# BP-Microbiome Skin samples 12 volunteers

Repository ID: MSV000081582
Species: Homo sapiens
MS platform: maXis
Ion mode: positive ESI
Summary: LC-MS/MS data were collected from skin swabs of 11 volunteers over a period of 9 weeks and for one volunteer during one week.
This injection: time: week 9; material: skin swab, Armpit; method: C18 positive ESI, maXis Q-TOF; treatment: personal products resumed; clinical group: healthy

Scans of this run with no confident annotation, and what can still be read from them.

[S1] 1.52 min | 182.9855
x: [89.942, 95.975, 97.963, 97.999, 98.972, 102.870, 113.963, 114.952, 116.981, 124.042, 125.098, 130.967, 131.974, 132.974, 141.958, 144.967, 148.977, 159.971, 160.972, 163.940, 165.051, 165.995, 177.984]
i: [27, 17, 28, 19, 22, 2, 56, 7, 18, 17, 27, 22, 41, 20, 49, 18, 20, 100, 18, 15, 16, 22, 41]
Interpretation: Likely inorganic or metal-containing ion. A better scan would help confirm this. (p = 0.78)

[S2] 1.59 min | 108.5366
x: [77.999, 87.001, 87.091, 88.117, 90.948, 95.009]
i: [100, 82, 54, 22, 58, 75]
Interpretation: Likely inorganic or metal-containing ion. A better scan would help confirm this. (p = 0.70)

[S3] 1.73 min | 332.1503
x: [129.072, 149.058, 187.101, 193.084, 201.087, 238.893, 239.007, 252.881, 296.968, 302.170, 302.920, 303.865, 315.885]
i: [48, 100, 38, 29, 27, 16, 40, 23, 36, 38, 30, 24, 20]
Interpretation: Composition C18H22NO5+; not identified further. A better scan would help confirm this. Some main peaks are unassigned, so the spectrum may be mixed.

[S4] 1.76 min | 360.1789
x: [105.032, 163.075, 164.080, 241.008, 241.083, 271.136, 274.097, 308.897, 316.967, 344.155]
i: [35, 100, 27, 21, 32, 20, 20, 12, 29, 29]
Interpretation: Tentative composition C20H26NO5+. A better scan would help confirm this. (p = 0.70).
Assigned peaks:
- 163.075: C10H11O2+
- 105.032: C7H5O+

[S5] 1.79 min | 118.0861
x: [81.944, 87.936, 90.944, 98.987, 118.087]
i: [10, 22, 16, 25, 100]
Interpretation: Tentative composition C5H12NO2+.

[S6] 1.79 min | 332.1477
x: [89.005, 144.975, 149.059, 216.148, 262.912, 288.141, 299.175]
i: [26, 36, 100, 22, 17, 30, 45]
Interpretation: Composition C18H22NO5+; not identified further. A better scan would help confirm this. Some main peaks are unassigned, so the spectrum may be mixed.

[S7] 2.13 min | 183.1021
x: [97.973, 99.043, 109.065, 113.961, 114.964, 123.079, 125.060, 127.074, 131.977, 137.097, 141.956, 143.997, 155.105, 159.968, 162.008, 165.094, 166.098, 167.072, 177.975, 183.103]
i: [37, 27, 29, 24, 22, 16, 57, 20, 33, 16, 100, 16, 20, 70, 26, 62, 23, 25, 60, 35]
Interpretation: Tentative composition C10H15O3+. Some main peaks are unassigned, so the spectrum may be mixed.

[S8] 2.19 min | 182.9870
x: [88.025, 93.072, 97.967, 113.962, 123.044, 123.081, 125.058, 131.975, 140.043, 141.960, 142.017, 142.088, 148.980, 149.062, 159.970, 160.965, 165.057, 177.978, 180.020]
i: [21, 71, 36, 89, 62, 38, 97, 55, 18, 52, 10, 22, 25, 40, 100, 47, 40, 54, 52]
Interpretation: Likely inorganic or metal-containing ion. A better scan would help confirm this. (p = 0.76)

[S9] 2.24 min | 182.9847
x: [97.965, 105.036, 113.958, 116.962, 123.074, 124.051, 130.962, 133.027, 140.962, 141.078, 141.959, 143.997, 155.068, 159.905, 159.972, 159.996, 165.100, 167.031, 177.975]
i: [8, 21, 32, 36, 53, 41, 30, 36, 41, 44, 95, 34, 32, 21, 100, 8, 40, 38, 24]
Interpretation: Likely inorganic or metal-containing ion. A better scan would help confirm this. (p = 0.78)

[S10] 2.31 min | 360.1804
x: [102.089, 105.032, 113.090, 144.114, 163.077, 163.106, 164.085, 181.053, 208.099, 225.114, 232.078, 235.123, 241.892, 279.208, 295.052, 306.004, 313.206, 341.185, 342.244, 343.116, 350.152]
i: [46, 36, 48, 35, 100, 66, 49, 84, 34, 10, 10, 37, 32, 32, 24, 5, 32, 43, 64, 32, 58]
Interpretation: Tentative composition C20H26NO5+. A better scan would help confirm this.

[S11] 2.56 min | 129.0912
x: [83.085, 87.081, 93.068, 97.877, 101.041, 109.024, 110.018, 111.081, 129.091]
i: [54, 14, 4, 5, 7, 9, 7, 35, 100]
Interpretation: Likely formula C7H12O2 ([M+H]+, ion C7H13O2+). (p = 0.82).
Assigned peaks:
- 129.091: precursor
- 111.081: C7H11O+
- 87.081: C5H11O+
- 83.085: C6H11+
Chance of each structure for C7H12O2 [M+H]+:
- 5-propyloxolan-2-one, CCCC1CCC(=O)O1 (0.26)
- CC1CCC(=O)OC1C (0.06)
- 2-methylhexano-6-lactone, CC1CCCCOC1=O (0.04)
- 3-ethyl-4,4-dimethyloxetan-2-one, CCC1C(=O)OC1(C)C (0.04)
- something else (0.60)

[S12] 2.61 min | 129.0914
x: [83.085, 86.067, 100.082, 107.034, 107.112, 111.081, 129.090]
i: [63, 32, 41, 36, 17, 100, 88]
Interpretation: Likely formula C7H12O2 ([M+H]+, ion C7H13O2+). (p = 0.82).
Assigned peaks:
- 129.090: precursor
- 111.081: C7H11O+
- 83.085: C6H11+
Chance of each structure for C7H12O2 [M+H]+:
- 2-hydroxy-3,3-dimethylcyclopentan-1-one, CC1(C)CCC(=O)C1O (0.16)
- 5-propyloxolan-2-one, CCCC1CCC(=O)O1 (0.12)
- CC1CCC(=O)OC1C (0.07)
- something else (0.65)

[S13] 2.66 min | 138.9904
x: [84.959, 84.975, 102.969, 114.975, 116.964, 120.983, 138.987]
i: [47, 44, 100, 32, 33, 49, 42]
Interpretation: Likely calcium adduct ion: CaCH7O5+. (p = 0.79)

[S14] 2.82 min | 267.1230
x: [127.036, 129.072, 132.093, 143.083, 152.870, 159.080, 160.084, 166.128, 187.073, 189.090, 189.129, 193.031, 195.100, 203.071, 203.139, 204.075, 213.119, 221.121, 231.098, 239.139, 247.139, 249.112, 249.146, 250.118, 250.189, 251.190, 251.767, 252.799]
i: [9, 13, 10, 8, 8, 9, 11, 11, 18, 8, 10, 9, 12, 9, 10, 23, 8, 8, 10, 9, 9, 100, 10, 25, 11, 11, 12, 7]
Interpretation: Composition C14H19O5+; not identified further. Possibly formed in the source.

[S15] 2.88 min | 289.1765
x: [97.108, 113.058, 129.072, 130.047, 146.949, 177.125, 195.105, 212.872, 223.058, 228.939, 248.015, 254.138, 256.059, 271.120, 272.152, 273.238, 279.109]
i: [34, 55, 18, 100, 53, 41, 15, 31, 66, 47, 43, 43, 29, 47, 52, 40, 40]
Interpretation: Composition C13H25N2O5+; not identified further. A better scan would help confirm this. Some main peaks are unassigned, so the spectrum may be mixed.

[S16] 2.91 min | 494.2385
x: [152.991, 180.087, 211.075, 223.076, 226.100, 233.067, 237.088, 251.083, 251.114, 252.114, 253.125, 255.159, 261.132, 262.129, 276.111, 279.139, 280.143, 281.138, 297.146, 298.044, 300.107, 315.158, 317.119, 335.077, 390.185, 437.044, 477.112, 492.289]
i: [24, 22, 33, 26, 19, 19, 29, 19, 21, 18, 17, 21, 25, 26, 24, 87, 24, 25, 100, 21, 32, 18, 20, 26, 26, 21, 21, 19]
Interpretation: Tentative composition C25H36NO9+. (p = 0.59).
Assigned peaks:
- 335.077: C16H15O8+
- 315.158: C19H23O4+
- 300.107: C13H18NO7+
- 297.146: C19H21O3+
- 281.138: C15H21O5+
- 262.129: C11H20NO6+
- 261.132: C12H21O6+
- 255.159: C14H23O4+
- 233.067: C9H13O7+
- 223.076: C15H11O2+
- 211.075: C14H11O2+
- 180.087: C6H14NO5+

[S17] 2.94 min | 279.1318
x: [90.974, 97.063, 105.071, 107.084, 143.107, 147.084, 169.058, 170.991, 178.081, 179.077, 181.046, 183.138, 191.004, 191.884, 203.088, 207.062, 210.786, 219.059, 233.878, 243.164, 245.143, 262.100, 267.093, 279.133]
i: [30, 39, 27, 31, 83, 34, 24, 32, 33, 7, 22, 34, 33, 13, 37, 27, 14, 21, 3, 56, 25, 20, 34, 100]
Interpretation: Composition C12H20N2NaO4+; not identified further. A better scan would help confirm this.

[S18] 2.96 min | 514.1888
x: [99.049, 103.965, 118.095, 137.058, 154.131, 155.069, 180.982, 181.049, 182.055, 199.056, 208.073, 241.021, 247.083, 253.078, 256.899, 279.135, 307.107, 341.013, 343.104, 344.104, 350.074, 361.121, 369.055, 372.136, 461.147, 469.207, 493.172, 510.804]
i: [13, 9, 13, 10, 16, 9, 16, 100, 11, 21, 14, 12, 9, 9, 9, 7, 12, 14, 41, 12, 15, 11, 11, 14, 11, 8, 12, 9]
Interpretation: Tentative composition C23H32NO12+. A better scan would help confirm this. (p = 0.81).
Assigned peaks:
- 461.147: C23H25O10+
- 350.074: C12H16NO11+
- 343.104: C15H19O9+
- 341.013: C13H9O11+
- 279.135: C19H19O2+
- 247.083: C10H15O7+
- 181.049: C9H9O4+
- 155.069: C8H11O3+

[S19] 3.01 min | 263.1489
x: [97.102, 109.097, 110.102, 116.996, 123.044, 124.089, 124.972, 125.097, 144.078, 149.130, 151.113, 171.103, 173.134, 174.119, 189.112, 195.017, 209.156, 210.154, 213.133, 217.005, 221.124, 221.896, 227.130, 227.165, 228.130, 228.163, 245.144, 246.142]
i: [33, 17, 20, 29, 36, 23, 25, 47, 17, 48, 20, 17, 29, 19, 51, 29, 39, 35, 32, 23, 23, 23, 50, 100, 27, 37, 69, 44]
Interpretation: Composition C12H23O6+; not identified further. A better scan would help confirm this. Some main peaks are unassigned, so the spectrum may be mixed.
